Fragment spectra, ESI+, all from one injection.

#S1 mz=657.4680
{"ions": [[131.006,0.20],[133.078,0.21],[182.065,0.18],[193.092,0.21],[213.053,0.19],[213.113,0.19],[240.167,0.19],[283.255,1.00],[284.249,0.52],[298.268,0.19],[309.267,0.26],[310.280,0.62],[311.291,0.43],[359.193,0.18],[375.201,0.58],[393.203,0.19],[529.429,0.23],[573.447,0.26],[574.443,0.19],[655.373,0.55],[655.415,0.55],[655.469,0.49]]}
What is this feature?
Unknown. Eluted at 7.8 min.

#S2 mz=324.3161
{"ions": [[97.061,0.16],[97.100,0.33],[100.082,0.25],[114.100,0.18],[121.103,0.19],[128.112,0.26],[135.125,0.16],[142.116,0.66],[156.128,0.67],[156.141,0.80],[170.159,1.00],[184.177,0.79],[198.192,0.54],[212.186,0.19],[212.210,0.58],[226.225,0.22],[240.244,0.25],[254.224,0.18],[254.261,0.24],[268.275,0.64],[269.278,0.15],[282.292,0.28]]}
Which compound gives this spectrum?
Fragments with one fitting formula: 97.100 C7H13+. Eluted at 7.9 min.

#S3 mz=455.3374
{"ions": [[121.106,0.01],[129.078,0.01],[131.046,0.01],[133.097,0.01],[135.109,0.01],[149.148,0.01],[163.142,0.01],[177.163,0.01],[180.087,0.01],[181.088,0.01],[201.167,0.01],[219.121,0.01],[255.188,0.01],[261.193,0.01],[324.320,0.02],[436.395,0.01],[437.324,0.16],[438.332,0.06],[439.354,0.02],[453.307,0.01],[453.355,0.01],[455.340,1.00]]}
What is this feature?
Neutral losses: H2O to 437.324. Fragments with one fitting formula: 163.142 C7H19N2O2+. Eluted at 7.9 min.

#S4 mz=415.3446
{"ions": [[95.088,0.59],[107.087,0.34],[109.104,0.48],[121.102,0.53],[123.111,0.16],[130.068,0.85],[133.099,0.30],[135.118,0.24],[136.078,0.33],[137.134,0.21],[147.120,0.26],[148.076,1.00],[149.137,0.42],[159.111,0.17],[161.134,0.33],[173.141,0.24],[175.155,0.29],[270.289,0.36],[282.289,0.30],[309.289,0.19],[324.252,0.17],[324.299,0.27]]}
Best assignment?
Fragments with one fitting formula: 121.102 C9H13+. Eluted at 7.9 min.

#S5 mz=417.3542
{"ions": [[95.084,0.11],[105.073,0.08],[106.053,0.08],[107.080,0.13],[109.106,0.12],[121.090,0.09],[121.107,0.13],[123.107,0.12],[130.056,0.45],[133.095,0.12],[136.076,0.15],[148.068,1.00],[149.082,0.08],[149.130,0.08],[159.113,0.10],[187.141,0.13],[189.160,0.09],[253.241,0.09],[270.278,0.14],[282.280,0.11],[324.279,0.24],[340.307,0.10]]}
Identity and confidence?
Fragments with one fitting formula: 136.076 C8H10NO+. Possible markers: 136.076 (tyrosine immonium). Eluted at 7.9 min.

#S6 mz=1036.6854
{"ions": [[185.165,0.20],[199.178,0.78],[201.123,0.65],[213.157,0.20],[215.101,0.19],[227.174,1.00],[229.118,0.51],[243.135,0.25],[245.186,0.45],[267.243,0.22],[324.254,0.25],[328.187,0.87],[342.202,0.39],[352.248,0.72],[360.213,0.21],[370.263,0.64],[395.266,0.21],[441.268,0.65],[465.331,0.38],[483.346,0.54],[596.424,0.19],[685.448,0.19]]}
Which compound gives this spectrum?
Ion C53H94N7O13+, likely [M+H]+ of C53H93N7O13; structure open. (p = 0.91). Eluted at 8.0 min.
Fragment ions: 185.165 C10H21N2O+; 201.123 C9H17N2O3+; 215.101 C9H15N2O4+; 227.174 C12H23N2O2+; 245.186 C12H25N2O3+; 267.243 C16H31N2O+; 324.254 C19H34NO3+; 370.263 C14H36N5O6+
Structure candidates for C53H93N7O13 [M+H]+, most likely first: 0.11 Surfactin C, CC(C)CCCCCCCCCC1CC(O)=NC(CCC(=O)O)C(O)=NC(CC(C)C)C(O)=NC(CC(C)C)C(O)=NC(C(C)C)C(O)=NC(CC(=O)O)C(O)=NC(CC(C)C)C(O)=NC(CC(C)C)C(=O)O1; 0.11 CCCCCCCCCCCCC1CC(=O)NC(CCC(=O)O)C(=O)NC(CC(C)C)C(=O)NC(CC(C)C)C(=O)NC(C(C)C)C(=O)NC(CC(=O)O)C(=O)NC(CC(C)C)C(=O)NC(CC(C)C)C(=O)O1; 0.06 CCC(C)CCCCCCCCC1CC(O)=NC(CCC(=O)O)C(O)=NC(CC(C)C)C(O)=NC(CC(C)C)C(O)=NC(C(C)C)C(O)=NC(CC(=O)O)C(O)=NC(CC(C)C)C(O)=NC(CC(C)C)C(=O)O1; 0.04 CC(C)CCCCCCCCCCC1OC(=O)C(CC(C)C)NC(=O)C(CC(C)C)NC(=O)C(CC(=O)O)NC(=O)C(C(C)C)NC(=O)C(CC(C)C)NC(=O)C(CC(C)C)NC(=O)C(CCC(=O)O)NC1=O; 0.68 something else

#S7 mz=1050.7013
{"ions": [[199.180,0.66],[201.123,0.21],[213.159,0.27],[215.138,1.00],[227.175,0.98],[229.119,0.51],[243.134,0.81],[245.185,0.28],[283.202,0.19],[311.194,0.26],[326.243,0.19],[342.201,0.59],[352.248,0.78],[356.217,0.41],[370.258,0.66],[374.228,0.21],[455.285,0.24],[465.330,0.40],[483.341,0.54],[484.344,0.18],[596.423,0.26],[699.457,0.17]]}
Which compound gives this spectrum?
Likely Surfactin D, CC(C)CCCCCCCCCCC1CC(=O)NC(CCC(=O)O)C(=O)NC(CC(C)C)C(=O)NC(CC(C)C)C(=O)NC(C(C)C)C(=O)NC(CC(=O)O)C(=O)NC(CC(C)C)C(=O)NC(CC(C)C)C(=O)O1 or a close isomer (C54H95N7O13, [M+H]+). Likely class: Peptidomimetics. (p = 0.83). Eluted at 8.1 min.
Fragment ions: 199.180 C11H23N2O+; 201.123 C9H17N2O3+; 213.159 C11H21N2O2+; 215.138 C10H19N2O3+; 227.175 C12H23N2O2+; 245.185 C12H25N2O3+; 283.202 C15H27N2O3+; 326.243 C17H32N3O3+

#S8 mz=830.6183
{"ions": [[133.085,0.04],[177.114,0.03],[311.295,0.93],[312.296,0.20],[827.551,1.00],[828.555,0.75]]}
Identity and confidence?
Ion C42H88NO14+, likely [M+NH4]+ of C42H84O14; structure open. Some main peaks are unassigned, so the spectrum may be mixed. Eluted at 8.1 min.

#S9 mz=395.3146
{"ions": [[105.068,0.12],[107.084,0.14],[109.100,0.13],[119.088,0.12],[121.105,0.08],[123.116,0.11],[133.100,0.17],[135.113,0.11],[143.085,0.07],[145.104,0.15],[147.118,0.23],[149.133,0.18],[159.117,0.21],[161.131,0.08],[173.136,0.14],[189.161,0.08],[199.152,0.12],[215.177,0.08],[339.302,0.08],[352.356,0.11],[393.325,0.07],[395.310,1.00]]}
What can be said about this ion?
Fragments with one fitting formula: 159.117 C12H15+, 149.133 C11H17+. Eluted at 8.3 min.

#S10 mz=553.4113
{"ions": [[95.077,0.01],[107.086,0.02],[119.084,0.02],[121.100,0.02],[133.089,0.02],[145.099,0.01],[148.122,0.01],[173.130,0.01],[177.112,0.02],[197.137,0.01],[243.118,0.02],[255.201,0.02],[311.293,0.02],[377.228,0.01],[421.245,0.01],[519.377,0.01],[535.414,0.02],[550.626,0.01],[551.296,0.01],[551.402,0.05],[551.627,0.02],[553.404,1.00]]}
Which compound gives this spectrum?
Fragments with one fitting formula: 107.086 C8H11+. Eluted at 8.3 min.

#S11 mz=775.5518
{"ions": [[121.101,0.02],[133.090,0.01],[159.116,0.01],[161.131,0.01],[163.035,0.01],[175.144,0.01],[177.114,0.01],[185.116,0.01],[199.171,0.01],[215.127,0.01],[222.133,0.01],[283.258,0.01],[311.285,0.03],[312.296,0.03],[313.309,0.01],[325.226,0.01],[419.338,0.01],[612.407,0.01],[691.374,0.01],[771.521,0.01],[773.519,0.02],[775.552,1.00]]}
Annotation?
Fragments with one fitting formula: 121.101 C9H13+. Eluted at 8.3 min.

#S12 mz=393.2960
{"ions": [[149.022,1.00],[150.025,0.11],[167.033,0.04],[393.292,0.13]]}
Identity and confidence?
Ion C22H42NaO4+, likely [M+Na]+ of C22H42O4; structure open. Eluted at 8.4 min.

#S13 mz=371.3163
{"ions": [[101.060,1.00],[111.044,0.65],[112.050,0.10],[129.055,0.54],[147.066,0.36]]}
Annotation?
[M+H]+ of C22H42O4, probably Di(2-ethylhexyl) adipate, CCCCC(CC)COC(=O)CCCCC(=O)OCC(CC)CCCC. (p = 0.84). Eluted at 8.4 min.
Fragment ions: 101.060 C5H9O2+; 111.044 C6H7O2+; 129.055 C6H9O3+; 147.066 C6H11O4+
Structure candidates for C22H42O4 [M+H]+, most likely first: 0.84 Di(2-ethylhexyl) adipate, CCCCC(CC)COC(=O)CCCCC(=O)OCC(CC)CCCC; 0.16 something else

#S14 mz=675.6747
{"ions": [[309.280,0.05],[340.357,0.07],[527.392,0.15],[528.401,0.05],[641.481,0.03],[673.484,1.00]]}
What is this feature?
Best ion formula, uncertain: C44H87N2O2+. This ion alone may not settle the call. Some main peaks are unassigned, so the spectrum may be mixed. Eluted at 8.4 min.

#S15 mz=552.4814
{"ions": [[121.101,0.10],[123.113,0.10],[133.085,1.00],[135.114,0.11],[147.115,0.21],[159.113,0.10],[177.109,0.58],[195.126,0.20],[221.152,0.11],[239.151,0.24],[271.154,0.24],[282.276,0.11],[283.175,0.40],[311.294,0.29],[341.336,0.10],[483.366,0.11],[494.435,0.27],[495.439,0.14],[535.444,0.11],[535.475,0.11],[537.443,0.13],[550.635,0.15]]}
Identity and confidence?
Best ion formula, uncertain: C30H66NO7+. Eluted at 8.6 min.

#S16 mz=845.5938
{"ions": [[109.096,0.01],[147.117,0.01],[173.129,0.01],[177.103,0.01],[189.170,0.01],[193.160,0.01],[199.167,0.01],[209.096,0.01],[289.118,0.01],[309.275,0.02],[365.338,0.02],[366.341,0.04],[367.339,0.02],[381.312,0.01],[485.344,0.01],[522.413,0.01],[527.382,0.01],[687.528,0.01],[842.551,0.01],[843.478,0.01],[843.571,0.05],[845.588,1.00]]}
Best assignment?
Fragments with one fitting formula: 147.117 C11H15+. Eluted at 8.7 min.

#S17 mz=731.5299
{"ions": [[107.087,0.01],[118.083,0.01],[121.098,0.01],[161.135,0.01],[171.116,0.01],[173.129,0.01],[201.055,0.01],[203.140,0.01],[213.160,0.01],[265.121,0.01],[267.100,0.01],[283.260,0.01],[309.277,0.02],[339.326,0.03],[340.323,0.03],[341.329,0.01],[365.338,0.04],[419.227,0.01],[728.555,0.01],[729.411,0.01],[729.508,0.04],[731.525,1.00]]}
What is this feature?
Best ion formula, uncertain: C38H76NaO11+. This ion alone may not settle the call. (p = 0.69). Eluted at 8.7 min.
Fragment ions: 107.087 C8H11+; 171.116 C13H15+; 201.055 C12H9O3+; 283.260 C18H35O2+; 339.326 C22H43O2+; 419.227 C18H36NaO9+; 731.525 C38H76NaO11+ precursor

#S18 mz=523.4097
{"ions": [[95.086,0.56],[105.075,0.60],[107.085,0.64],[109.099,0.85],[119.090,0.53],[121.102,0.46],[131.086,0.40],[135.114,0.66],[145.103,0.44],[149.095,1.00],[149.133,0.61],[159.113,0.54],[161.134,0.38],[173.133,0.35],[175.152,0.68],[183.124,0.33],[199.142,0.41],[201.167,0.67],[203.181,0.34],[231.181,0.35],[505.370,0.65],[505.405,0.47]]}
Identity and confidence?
Fragments with one fitting formula: 173.133 C13H17+, 149.133 C11H17+, 131.086 C10H11+, 121.102 C9H13+, 95.086 C7H11+. Eluted at 8.8 min.

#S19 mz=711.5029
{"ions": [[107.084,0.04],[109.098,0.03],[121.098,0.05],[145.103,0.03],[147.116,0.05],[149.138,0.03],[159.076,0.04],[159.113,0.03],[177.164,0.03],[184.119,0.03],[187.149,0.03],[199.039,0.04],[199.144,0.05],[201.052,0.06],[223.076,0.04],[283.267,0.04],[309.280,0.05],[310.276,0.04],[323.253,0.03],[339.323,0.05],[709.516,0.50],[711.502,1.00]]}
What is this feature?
Fragments with one fitting formula: 147.116 C11H15+. Eluted at 8.8 min.

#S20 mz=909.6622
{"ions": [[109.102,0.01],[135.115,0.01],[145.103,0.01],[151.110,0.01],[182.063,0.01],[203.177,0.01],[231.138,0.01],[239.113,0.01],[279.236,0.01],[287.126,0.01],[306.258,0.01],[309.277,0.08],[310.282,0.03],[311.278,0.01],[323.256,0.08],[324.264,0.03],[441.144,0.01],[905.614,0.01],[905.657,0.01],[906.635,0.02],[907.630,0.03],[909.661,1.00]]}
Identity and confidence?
Fragments with one fitting formula: 109.102 C8H13+. Eluted at 8.8 min.

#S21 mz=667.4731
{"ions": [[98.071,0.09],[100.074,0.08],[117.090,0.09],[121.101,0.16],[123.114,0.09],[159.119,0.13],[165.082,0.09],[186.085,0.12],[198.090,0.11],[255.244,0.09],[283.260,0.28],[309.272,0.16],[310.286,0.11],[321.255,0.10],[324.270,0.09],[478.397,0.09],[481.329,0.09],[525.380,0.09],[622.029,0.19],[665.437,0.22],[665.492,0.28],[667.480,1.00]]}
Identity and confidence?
Fragments with one fitting formula: 121.101 C9H13+. Eluted at 8.8 min.

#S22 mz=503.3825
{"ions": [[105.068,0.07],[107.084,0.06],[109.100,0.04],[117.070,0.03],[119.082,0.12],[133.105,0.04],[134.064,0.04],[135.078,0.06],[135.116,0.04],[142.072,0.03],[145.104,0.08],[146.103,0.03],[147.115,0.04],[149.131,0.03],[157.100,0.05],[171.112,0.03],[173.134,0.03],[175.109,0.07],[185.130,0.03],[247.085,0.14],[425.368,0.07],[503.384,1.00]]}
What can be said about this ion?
Fragments with one fitting formula: 117.070 C9H9+. Eluted at 8.9 min.

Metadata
Organism or sample type: Actinomycetes
Study: T ISH SEVEN STRAIN MODELLING
Accession: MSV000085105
